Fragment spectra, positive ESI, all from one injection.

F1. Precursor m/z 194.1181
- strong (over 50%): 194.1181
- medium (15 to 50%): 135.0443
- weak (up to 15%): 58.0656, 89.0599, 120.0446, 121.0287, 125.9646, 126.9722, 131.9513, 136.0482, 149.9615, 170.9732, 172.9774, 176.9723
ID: Ion formula probably C11H16NO2+. RT 0.8 min.
Structure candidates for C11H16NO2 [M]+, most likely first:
- (3-carboxyphenyl)methyl-trimethylazanium, C[N+](C)(C)Cc1cccc(C(=O)O)c1, p=39%
- (4-carboxyphenyl)methyl-trimethylazanium, C[N+](C)(C)Cc1ccc(C(=O)O)cc1, p=5%
- something else, p=56%
Annotated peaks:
- 58.0656: C3H8N+
- 120.0446: C7H6NO+
- 121.0287: C7H5O2+
- 135.0443: C8H7O2+
- 194.1181: C11H16NO2+ precursor

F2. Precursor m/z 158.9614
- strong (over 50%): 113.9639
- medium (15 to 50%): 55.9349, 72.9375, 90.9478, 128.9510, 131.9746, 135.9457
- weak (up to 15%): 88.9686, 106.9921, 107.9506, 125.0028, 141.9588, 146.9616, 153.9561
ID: Likely inorganic or metal-containing ion. RT 0.8 min.

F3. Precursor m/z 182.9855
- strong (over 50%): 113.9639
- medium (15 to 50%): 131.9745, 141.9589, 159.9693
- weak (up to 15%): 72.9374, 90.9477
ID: Likely inorganic or metal-containing ion. RT 0.6 min.

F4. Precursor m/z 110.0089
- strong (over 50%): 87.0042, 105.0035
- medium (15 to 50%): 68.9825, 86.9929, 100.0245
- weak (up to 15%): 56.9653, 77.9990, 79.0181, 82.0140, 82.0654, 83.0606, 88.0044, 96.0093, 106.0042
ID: Reads as magnesium adduct ion (MgC3H4NO2+). RT 0.4 min.

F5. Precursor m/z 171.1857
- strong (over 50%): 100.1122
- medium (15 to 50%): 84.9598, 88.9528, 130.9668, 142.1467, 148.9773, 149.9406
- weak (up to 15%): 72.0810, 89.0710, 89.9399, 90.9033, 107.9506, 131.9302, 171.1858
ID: Ion formula probably C10H23N2+. Much of the strong signal is not assigned to this ion. RT 0.7 min.

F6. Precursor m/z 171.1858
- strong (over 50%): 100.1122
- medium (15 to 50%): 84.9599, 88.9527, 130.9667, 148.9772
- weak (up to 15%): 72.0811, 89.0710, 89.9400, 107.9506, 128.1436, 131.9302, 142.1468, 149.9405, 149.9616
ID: Ion formula probably C10H23N2+. Much of the strong signal is not assigned to this ion. RT 0.8 min.

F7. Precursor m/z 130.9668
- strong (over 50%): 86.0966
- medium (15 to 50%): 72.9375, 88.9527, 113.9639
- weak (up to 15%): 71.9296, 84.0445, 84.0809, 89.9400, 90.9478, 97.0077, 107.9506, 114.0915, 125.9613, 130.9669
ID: Reads as iron adduct ion (FeC2H5NO2+). RT 0.8 min.

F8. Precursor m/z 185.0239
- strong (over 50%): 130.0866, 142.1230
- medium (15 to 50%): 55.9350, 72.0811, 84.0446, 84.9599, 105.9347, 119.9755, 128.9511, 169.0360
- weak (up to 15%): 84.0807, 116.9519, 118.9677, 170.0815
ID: Likely inorganic or metal-containing ion. A better scan would help confirm this. RT 0.4 min.

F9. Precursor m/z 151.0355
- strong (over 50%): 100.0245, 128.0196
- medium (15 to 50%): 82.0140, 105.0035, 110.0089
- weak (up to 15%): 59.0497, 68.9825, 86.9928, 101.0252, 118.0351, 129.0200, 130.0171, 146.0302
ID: Reads as magnesium adduct ion (MgC5H7N2O2+). RT 0.7 min.

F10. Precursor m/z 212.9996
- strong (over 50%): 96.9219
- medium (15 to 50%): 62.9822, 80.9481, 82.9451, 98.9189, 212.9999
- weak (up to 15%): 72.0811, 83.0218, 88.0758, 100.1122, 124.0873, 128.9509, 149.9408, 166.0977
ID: Likely inorganic or metal-containing ion. RT 0.3 min.

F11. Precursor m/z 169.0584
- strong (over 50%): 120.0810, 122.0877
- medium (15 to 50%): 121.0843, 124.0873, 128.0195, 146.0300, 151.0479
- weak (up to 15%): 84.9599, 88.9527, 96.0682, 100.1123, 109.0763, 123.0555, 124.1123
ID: Ion formula probably C5H10N2NaO3+. A better scan would help confirm this. Much of the strong signal is not assigned to this ion. RT 0.5 min.

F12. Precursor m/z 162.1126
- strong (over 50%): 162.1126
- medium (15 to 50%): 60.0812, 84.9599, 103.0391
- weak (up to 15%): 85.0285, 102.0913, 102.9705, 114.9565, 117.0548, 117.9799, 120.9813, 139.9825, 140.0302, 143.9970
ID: The ion is C7H16NO3+. Class: Organonitrogen compounds. RT 0.6 min.
Annotated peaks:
- 60.0812: C3H10N+
- 85.0285: C4H5O2+
- 102.0913: C5H12NO+
- 103.0391: C4H7O3+
- 117.0548: C5H9O3+
- 162.1126: C7H16NO3+ precursor

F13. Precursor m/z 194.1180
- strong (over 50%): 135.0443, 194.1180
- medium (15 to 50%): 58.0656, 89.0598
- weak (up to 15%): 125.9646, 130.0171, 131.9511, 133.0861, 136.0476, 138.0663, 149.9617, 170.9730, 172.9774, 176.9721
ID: Ion formula probably C11H16NO2+. RT 0.6 min.
Structure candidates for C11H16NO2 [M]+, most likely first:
- (3-carboxyphenyl)methyl-trimethylazanium, C[N+](C)(C)Cc1cccc(C(=O)O)c1, p=40%
- (4-carboxyphenyl)methyl-trimethylazanium, C[N+](C)(C)Cc1ccc(C(=O)O)cc1, p=5%
- something else, p=55%
Annotated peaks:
- 58.0656: C3H8N+
- 135.0443: C8H7O2+
- 194.1180: C11H16NO2+ precursor

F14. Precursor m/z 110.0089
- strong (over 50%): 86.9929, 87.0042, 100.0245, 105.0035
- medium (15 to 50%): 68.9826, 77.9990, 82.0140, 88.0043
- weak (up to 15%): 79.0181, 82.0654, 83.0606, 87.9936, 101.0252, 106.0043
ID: Reads as magnesium adduct ion (MgC3H4NO2+). RT 0.8 min.

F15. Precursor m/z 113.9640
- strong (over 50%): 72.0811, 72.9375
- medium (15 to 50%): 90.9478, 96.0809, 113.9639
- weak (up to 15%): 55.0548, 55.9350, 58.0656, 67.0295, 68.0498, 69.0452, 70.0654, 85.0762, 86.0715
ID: Reads as iron adduct ion (FeC2H4NO+). A better scan would help confirm this. RT 0.8 min.

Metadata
Organism or sample type: Homo sapiens
Mass spectrometer: Q Exactive
Sample: material: serum
Dataset: U19 T1000 Serum Untargeted Metabolomics
Accession: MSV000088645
